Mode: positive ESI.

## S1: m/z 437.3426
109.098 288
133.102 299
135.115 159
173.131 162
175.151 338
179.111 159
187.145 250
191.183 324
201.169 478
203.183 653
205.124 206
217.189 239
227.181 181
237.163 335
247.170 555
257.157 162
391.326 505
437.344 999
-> No confident match or formula. tR 402 s.

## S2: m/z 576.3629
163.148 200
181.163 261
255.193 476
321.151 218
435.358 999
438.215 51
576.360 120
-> Tentative composition C29H55NO8P+. This scan alone may not settle the call. Estimated probability 0.80. tR 405 s.
Peak assignments: 576.360 C29H55NO8P+ (precursor); 435.358 C24H52O4P+; 163.148 C12H19+

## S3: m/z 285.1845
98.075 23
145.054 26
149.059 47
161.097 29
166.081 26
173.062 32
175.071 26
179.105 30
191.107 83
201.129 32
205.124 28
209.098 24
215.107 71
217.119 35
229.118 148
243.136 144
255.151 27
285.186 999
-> Ion formula C19H25O2+; adduct and structure open. This scan alone may not settle the call. tR 406 s.

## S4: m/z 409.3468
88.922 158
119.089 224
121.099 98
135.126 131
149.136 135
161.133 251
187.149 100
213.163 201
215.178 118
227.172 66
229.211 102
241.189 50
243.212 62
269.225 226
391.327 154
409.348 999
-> Tentative composition C29H45O+. tR 408 s.

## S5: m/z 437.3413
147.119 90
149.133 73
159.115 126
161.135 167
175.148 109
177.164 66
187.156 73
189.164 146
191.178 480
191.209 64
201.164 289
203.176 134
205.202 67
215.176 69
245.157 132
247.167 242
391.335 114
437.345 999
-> Neutral losses: CH2O2 to 391.335. Small ions: 149.133 C11H17+. tR 409 s.

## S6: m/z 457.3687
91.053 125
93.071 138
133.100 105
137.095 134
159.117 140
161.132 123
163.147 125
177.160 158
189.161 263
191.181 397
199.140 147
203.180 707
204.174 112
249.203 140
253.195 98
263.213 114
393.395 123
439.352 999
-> Ion formula C30H49O3+; adduct and structure open. tR 415 s.

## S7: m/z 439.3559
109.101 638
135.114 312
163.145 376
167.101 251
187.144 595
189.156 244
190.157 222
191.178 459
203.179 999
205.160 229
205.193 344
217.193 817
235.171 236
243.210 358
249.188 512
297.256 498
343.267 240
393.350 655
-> Neutral losses: CH2O2 to 393.350. Small ions: 109.101 C8H13+. Formula candidates: C30H47O2+ (score 0.36, explains 36%). tR 417 s.

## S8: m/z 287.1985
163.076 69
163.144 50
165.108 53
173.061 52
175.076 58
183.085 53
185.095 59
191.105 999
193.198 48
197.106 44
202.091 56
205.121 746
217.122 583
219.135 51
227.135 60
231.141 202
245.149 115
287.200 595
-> Tentative composition C19H27O2+. This scan alone may not settle the call. Estimated probability 0.53. tR 418 s.
Ranked candidates for C19H26O2 [M+H]+: C=C(C)C1CCC(C)=CC1c1c(OC)cc(C)cc1OC 15%; Cannabichromevarin, CCCc1cc(O)c2c(c1)OC(C)(CCC=C(C)C)C=C2 3%; other 82%
Peak assignments: 287.200 C19H27O2+ (precursor); 217.122 C14H17O2+; 205.121 C13H17O2+; 191.105 C12H15O2+; 185.095 C13H13O+; 175.076 C11H11O2+; 163.076 C10H11O2+

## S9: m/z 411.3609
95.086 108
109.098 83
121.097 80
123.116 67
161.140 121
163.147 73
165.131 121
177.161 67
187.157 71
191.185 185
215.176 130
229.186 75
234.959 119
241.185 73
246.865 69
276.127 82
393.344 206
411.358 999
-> Small ions: 163.147 C12H19+, 161.140 C6H17N4O+, 123.116 C9H15+, 95.086 C7H11+. tR 422 s.

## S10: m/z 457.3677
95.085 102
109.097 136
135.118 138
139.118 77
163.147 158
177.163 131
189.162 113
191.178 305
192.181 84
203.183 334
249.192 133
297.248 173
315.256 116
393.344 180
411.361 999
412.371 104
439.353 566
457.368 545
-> Ion formula C30H49O3+; adduct and structure open. This scan alone may not settle the call. tR 424 s.

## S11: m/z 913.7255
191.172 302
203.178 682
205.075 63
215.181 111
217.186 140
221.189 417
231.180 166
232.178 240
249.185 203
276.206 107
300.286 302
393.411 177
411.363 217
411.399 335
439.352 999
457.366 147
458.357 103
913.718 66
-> Tentative composition C60H97O6+. tR 425 s.

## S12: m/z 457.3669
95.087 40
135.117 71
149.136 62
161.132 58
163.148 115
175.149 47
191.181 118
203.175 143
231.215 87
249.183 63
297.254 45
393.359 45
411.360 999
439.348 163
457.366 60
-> Ion formula C30H49O3+; adduct and structure open. This scan alone may not settle the call. Estimated probability 0.98. tR 427 s.
Ranked candidates for C30H48O3 [M+H]+: Betulinic Acid, C=C(C)C1CCC2(C(=O)O)CCC3(C)C(CCC4C5(C)CCC(O)C(C)(C)C5CCC43C)C12 13%; Ursolic acid, CC1CCC2(C(=O)O)CCC3(C)C(=CCC4C5(C)CCC(O)C(C)(C)C5CCC43C)C2C1C 3%; other 84%
Peak assignments: 457.366 C30H49O3+ (precursor); 411.360 C29H47O+; 249.183 C16H25O2+; 175.149 C13H19+; 163.148 C12H19+; 161.132 C12H17+; 135.117 C10H15+

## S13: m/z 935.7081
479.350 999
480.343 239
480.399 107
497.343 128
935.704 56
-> Tentative composition C60H96NaO6+. This scan alone may not settle the call. Estimated probability 0.73. tR 427 s.
Peak assignments: 935.704 C60H96NaO6+ (precursor); 497.343 C35H45O2+

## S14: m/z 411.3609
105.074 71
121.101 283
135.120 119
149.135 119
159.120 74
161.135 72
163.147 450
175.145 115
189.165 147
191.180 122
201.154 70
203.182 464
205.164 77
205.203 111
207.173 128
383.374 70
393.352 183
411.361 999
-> Ion C29H47O+, likely [M+H]+ of C29H46O; structure open. tR 427 s.

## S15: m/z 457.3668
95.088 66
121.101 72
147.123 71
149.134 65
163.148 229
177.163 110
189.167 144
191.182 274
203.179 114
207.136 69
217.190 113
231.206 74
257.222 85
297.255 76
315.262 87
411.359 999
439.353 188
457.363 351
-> Ion formula C30H49O3+; adduct and structure open. This scan alone may not settle the call. Estimated probability 0.98. tR 428 s.
Ranked candidates for C30H48O3 [M+H]+: Betulinic Acid, C=C(C)C1CCC2(C(=O)O)CCC3(C)C(CCC4C5(C)CCC(O)C(C)(C)C5CCC43C)C12 13%; Ursolic acid, CC1CCC2(C(=O)O)CCC3(C)C(=CCC4C5(C)CCC(O)C(C)(C)C5CCC43C)C2C1C 3%; other 84%
Peak assignments: 457.363 C30H49O3+ (precursor); 411.359 C29H47O+; 297.255 C22H33+; 203.179 C15H23+; 177.163 C13H21+; 163.148 C12H19+; 121.101 C9H13+

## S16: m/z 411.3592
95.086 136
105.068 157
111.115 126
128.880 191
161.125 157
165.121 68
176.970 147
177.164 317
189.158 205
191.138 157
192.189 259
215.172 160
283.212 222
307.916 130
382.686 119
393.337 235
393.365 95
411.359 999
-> Tentative composition C29H47O+. This scan alone may not settle the call. tR 429 s.

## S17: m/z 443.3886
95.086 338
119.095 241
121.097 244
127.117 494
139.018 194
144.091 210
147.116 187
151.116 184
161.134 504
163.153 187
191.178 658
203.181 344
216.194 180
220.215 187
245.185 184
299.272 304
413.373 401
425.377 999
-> Neutral losses: H2O to 425.377. Small ions: 147.116 C11H15+, 95.086 C7H11+. tR 433 s.

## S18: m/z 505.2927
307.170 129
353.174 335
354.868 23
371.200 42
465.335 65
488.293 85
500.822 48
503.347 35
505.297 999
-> Formula candidates: C32H41O5+ (score 0.18, explains 64%). tR 433 s.

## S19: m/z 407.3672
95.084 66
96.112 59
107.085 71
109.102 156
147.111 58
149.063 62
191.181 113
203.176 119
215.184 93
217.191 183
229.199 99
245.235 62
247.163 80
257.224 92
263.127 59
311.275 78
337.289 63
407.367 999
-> Tentative composition C30H47+. This scan alone may not settle the call. tR 434 s.

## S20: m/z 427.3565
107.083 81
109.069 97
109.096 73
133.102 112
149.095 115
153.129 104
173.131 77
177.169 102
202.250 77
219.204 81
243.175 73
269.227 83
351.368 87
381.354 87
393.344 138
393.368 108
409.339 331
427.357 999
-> Tentative composition C29H47O2+. This scan alone may not settle the call. tR 436 s.

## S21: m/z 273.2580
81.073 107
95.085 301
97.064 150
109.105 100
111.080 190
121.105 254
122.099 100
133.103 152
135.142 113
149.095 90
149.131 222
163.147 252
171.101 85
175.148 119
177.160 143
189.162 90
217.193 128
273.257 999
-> Ion formula C20H33+; adduct and structure open. tR 436 s.

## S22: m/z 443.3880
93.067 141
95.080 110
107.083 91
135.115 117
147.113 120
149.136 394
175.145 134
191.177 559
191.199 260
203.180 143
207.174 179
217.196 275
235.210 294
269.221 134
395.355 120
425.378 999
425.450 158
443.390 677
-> Ion C30H51O2+, likely [M+H]+ of C30H50O2; structure open. Much of the strong signal is not assigned to this ion. tR 439 s.

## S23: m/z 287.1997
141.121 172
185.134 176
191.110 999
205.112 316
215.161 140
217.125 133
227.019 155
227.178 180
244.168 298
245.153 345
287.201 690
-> Tentative composition C19H27O2+. This scan alone may not settle the call. Much of the strong signal is not assigned to this ion. tR 439 s.

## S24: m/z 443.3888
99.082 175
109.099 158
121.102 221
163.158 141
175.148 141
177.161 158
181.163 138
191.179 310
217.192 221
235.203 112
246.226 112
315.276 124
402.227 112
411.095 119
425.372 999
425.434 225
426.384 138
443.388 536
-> Ion formula C30H51O2+; adduct and structure open. tR 440 s.

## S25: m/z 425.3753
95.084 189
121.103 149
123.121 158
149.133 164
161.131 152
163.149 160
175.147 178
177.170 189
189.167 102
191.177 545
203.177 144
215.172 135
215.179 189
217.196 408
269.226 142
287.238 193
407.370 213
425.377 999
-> Tentative composition C30H49O+. tR 444 s.

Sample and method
Organism or sample type: Rosmarinus officinalis
Mass spectrometer: Maxis II qTOF
Setting: plant zone 9
Material: leaf
Method: Maxis II qTOF
Project: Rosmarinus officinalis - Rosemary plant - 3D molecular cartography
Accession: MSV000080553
